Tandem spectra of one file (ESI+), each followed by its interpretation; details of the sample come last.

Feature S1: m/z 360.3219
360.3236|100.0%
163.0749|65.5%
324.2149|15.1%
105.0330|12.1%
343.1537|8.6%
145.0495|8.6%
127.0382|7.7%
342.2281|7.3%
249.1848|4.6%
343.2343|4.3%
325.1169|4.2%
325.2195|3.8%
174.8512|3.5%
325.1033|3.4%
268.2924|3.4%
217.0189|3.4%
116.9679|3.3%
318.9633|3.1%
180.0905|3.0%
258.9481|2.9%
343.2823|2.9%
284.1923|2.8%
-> Tentative composition C22H43NNaO+. This ion alone may not settle the call. Retention 12.1 min.

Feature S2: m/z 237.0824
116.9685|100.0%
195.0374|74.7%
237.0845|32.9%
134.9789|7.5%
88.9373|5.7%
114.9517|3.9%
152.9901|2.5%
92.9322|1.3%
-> Likely calcium adduct ion: CaC8H21O3S+. Retention 10.9 min.

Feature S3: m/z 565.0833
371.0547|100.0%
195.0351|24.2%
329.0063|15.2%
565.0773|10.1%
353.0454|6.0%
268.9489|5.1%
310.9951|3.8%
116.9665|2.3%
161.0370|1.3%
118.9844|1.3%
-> Formula candidates: C16H27N2O16P2+ (100% of fragment height). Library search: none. Retention 9.9 min.

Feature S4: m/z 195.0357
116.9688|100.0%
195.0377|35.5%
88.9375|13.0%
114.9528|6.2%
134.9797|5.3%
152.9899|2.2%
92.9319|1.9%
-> Likely inorganic or metal-containing ion. Retention 11.1 min.

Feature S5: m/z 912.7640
912.7654|100.0% = C57H102NO7+ precursor
601.5177|88.2% = C39H69O4+
603.5328|22.4% = C39H71O4+
895.7365|20.2% = C57H99O7+ (NH3 lost)
599.5027|7.4% = C39H67O4+
613.4804|6.2% = C39H65O5+
597.4898|4.7% = C39H65O4+
625.5157|3.6% = C41H69O4+
615.4946|2.2%
339.2903|2.2%
577.5186|1.9%
877.7162|1.9%
575.5062|1.5%
337.2755|1.4%
877.7430|1.1%
599.6190|1.0%
-> Tentative composition C57H102NO7+. Retention 9.9 min.

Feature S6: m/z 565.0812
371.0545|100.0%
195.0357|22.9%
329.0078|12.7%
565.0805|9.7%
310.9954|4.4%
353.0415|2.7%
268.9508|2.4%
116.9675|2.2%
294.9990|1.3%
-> Formula candidates: C27H22N2O8PS+ (100% of fragment height). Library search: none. Retention 11.1 min.

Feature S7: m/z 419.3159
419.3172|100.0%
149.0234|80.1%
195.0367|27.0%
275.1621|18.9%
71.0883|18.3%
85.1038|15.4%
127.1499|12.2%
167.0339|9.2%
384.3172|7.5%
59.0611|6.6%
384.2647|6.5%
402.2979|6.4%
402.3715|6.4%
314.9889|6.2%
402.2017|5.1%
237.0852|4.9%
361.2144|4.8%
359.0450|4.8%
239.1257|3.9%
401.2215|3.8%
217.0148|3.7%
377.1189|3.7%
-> C26H43O4+; most likely C26H42O4 as [M+H]+. No structure assigned. Retention 11.4 min.

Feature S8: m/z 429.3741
429.3723|100.0% = C29H49O2+ precursor
165.0905|21.1% = C10H13O2+
371.0548|9.7%
383.3304|8.0% = C27H43O+ (C2H6O lost)
195.0350|6.8%
163.1109|3.5% = C11H15O+
191.1065|3.1% = C12H15O2+
235.0655|2.8%
205.1202|2.8%
177.0948|2.3%
234.9886|2.1%
219.1381|2.1% = C14H19O2+
371.1564|2.0%
59.0625|2.0%
411.3621|2.0% = C29H47O+ (H2O lost)
193.0539|1.9%
268.2665|1.8%
401.3442|1.8% = C27H45O2+ (C2H4 lost)
149.0968|1.7% = C10H13O+
384.3353|1.7%
193.0171|1.7%
116.9686|1.6%
-> C29H49O2+; most likely C29H48O2 as [M+H]+. No structure assigned. Likely class: Prenol lipids. Retention 11.7 min.
Chance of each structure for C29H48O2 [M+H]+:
  Cc1c(C)c2c(c(C)c1O)CCC(C)(C=CCC(C)CCCC(C)CCCC(C)C)O2 0.25
  C=C(C)C(CCC(C)CCCC(C)C)CCC1(C)CCc2c(C)c(O)c(C)c(C)c2O1 0.03
  other 0.72

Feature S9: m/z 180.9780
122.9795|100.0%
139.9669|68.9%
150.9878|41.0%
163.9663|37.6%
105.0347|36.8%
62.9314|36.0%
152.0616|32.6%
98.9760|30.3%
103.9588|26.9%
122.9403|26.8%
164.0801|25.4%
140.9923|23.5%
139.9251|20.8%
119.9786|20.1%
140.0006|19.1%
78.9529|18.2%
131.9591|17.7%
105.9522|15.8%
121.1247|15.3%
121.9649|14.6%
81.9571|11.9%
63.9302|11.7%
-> Likely inorganic or metal-containing ion. Retention 11.3 min.

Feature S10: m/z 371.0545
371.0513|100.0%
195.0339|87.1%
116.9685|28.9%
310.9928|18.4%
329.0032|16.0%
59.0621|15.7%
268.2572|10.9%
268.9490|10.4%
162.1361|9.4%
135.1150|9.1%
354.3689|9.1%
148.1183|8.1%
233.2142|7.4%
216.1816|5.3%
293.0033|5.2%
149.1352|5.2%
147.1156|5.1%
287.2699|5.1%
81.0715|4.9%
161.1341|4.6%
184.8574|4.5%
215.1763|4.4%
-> Likely metal adduct ion. A better scan would help confirm this. Retention 11.1 min.

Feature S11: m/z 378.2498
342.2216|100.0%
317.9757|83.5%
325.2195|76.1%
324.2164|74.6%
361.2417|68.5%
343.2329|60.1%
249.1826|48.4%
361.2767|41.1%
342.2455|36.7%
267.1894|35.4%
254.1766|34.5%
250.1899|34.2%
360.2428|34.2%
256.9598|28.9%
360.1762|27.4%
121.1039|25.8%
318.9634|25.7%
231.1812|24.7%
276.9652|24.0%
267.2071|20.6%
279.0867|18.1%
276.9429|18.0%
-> No formula scored well. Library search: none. Retention 11.3 min.

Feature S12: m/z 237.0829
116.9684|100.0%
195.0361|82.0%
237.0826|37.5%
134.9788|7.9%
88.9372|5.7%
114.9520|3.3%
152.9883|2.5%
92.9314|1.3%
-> Likely calcium adduct ion: CaC8H21O3S+. Retention 11.3 min.

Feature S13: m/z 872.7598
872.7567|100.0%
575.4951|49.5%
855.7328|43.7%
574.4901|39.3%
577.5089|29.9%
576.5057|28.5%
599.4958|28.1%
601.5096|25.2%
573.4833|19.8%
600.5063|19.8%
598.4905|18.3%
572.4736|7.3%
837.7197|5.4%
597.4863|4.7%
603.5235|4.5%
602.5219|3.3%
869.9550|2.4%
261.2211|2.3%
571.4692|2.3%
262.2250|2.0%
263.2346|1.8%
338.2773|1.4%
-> The ion is C55H100NO6+. The selected precursor is its M+2 isotope peak. Retention 10.1 min.

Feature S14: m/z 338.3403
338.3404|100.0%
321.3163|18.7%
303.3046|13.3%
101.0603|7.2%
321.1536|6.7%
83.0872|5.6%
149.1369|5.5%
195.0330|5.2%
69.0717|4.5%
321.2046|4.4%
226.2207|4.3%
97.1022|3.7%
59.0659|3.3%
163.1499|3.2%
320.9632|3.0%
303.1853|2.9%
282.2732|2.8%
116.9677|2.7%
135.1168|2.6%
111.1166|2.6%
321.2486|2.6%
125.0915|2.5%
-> The ion is C22H44NO+. Retention 11.1 min.

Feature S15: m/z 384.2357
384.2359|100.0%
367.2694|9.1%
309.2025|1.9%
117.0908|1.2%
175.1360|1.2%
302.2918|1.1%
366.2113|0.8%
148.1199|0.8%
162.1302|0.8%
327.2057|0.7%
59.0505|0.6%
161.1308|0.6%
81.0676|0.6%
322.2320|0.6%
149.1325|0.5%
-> The ion is C18H35NNaO6+. This ion alone may not settle the call. Retention 11.1 min.

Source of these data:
Organism or sample type: Homo sapiens
Study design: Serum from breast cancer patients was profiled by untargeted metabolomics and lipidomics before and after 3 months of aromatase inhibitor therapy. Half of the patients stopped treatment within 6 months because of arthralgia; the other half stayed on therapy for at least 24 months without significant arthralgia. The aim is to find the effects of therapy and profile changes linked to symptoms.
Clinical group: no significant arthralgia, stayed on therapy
Method: positive mode
Treatment: before aromatase inhibitor therapy
Time: baseline
Material: serum
Title: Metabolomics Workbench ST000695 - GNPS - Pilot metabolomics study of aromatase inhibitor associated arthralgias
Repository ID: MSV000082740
